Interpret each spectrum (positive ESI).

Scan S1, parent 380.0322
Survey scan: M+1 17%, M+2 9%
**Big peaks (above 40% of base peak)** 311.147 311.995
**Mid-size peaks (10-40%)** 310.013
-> Reads as inorganic or metal-containing ion. This scan alone may not settle the call. Retention time: 1979 s. Collision energy 35.

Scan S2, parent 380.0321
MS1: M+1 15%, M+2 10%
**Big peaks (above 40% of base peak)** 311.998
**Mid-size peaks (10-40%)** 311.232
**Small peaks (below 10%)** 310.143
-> Reads as inorganic or metal-containing ion. This scan alone may not settle the call. Retention time: 1981 s. Collision energy 35.

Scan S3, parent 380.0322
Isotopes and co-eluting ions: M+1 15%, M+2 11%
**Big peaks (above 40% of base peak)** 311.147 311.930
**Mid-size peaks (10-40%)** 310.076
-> Reads as inorganic or metal-containing ion. Retention time: 1983 s. Collision energy 35.

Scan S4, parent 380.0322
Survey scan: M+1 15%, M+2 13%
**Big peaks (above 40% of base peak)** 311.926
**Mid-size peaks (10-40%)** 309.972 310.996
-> Reads as inorganic or metal-containing ion. This scan alone may not settle the call. Retention time: 1984 s. Collision energy 35.

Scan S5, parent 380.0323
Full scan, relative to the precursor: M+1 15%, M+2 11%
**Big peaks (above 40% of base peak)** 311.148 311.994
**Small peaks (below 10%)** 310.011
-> Reads as inorganic or metal-containing ion. This scan alone may not settle the call. Retention time: 1986 s. Collision energy 35.

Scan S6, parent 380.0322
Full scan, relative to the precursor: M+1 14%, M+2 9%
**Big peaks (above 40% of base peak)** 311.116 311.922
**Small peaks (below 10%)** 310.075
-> Reads as inorganic or metal-containing ion. This scan alone may not settle the call. Retention time: 1988 s. Collision energy 35.

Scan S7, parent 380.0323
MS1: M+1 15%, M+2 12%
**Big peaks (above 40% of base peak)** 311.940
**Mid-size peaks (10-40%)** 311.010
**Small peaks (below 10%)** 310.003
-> Reads as inorganic or metal-containing ion. This scan alone may not settle the call. Retention time: 1989 s. Collision energy 35.

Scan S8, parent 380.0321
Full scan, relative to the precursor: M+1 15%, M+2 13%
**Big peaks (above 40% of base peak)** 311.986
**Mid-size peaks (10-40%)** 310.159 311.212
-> Reads as inorganic or metal-containing ion. This scan alone may not settle the call. Retention time: 1991 s. Collision energy 35.

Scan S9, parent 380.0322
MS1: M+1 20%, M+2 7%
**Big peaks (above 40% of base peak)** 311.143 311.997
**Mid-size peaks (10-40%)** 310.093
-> Reads as inorganic or metal-containing ion. This scan alone may not settle the call. Retention time: 1993 s. Collision energy 35.

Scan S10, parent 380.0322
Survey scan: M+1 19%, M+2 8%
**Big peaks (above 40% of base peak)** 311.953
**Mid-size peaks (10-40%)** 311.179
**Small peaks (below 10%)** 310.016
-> Reads as inorganic or metal-containing ion. This scan alone may not settle the call. Retention time: 1995 s. Collision energy 35.

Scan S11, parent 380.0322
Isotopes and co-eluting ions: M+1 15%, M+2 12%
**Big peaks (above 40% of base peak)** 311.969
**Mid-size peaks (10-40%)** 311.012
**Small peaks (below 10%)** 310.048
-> Reads as inorganic or metal-containing ion. This scan alone may not settle the call. Retention time: 1997 s. Collision energy 35.

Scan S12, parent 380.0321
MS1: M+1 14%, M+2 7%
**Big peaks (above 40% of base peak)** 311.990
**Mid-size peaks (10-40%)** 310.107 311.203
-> Reads as inorganic or metal-containing ion. This scan alone may not settle the call. Retention time: 1999 s. Collision energy 35.

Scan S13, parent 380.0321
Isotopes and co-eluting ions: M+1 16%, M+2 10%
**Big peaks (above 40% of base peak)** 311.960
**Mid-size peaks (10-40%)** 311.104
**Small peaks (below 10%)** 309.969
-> Reads as inorganic or metal-containing ion. This scan alone may not settle the call. Retention time: 2000 s. Collision energy 35.

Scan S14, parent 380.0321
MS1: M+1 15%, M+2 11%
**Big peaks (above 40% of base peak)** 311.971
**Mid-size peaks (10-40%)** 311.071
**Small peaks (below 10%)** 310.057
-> Reads as inorganic or metal-containing ion. This scan alone may not settle the call. Retention time: 2002 s. Collision energy 35.

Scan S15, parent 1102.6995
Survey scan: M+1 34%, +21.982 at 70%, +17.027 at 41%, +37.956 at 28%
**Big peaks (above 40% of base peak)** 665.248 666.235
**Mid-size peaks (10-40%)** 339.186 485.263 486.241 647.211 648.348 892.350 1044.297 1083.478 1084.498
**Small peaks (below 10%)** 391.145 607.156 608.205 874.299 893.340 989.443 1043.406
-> Tentatively Aureobasidin A, CCC(C)C1NC(=O)C2CCCN2C(=O)C(Cc2ccccc2)N(C)C(=O)C(Cc2ccccc2)NC(=O)C(C(C)C)N(C)C(=O)C(C(C)CC)OC(=O)C(C(C)(C)O)N(C)C(=O)C(CC(C)C)NC(=O)C(C(C)C)N(C)C1=O or a related isomer (C60H92N8O11, [M+H]+). The selected precursor is its M+1 isotope peak. Retention time: 2002 s. Collision energy 35.

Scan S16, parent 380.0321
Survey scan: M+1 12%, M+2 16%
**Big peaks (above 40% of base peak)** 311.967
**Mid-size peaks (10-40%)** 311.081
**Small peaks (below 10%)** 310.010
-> Reads as inorganic or metal-containing ion. This scan alone may not settle the call. Retention time: 2004 s. Collision energy 35.

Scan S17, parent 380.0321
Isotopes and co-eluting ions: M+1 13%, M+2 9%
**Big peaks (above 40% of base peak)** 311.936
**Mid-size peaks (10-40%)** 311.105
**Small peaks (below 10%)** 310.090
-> Reads as inorganic or metal-containing ion. This scan alone may not settle the call. Retention time: 2006 s. Collision energy 35.

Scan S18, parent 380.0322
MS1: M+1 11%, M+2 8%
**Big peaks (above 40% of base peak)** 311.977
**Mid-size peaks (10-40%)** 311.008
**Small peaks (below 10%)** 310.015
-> Reads as inorganic or metal-containing ion. This scan alone may not settle the call. Retention time: 2007 s. Collision energy 35.

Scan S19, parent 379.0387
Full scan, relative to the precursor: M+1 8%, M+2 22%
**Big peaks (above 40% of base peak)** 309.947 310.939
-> Reads as inorganic or metal-containing ion. Retention time: 2008 s. Collision energy 35.

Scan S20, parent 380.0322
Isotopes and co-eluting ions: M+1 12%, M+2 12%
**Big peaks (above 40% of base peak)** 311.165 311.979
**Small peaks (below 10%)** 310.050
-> Reads as inorganic or metal-containing ion. This scan alone may not settle the call. Retention time: 2009 s. Collision energy 35.

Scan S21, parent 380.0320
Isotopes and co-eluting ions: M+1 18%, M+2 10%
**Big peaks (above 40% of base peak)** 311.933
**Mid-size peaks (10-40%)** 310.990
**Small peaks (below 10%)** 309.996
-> Reads as inorganic or metal-containing ion. This scan alone may not settle the call. Retention time: 2011 s. Collision energy 35.

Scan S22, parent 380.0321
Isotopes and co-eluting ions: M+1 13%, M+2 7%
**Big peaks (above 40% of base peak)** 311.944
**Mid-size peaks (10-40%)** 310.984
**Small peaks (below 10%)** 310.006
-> Reads as inorganic or metal-containing ion. Retention time: 2013 s. Collision energy 35.

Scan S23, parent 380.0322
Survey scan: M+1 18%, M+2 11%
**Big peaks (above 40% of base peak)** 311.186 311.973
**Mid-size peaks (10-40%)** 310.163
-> Reads as inorganic or metal-containing ion. This scan alone may not settle the call. Retention time: 2015 s. Collision energy 35.

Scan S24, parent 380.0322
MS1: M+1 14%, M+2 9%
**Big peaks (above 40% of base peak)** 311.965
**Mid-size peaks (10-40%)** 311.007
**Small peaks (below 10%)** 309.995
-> Reads as inorganic or metal-containing ion. This scan alone may not settle the call. Retention time: 2017 s. Collision energy 35.

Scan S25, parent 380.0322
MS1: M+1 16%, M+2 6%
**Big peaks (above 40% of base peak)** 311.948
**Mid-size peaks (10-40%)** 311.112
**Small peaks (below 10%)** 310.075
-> Reads as inorganic or metal-containing ion. This scan alone may not settle the call. Retention time: 2018 s. Collision energy 35.

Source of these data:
Study organism: Spinacia oleracea
Mass spectrometer: LTQ-FT (Thermo Fisher Scientific)
Sample metadata: organism: Spinacia oleracea; cultivar: Nihon; tissue: leaf; treatment: no film
